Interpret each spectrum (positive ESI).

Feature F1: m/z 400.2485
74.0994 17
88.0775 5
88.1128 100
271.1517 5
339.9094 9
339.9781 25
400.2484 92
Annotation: Small ions: 88.1128 C5H14N+. Candidate ion formulas, none certain: C21H38NO4S+ (score 0.09, explains 41%). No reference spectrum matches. Retention time: 399 s.

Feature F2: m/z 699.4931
579.5355 20 C35H72NaO4+
601.5170 26 C37H70NaO4+ (loss of H3PO4)
699.4932 100 C37H73NaO8P+ precursor
Annotation: Ion C37H73NaO8P+, likely [M+Na]+ of C37H73O8P; structure open. Estimated probability 0.80. Retention time: 404 s.

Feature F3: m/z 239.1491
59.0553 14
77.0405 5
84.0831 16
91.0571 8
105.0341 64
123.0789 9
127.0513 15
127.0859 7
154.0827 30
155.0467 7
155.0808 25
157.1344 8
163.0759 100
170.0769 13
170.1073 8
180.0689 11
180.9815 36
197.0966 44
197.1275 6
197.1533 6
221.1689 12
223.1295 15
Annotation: Best ion formula, uncertain: C10H23O6+. The call may need more than this one scan. Retention time: 413 s.

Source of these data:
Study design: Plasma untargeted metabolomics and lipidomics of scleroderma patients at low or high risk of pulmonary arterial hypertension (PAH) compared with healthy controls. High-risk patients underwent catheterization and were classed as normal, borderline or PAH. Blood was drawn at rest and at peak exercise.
Run details: run type: standard; material: lipid standards; method: reversed-phase LC-MS, positive mode, QTOF
Project: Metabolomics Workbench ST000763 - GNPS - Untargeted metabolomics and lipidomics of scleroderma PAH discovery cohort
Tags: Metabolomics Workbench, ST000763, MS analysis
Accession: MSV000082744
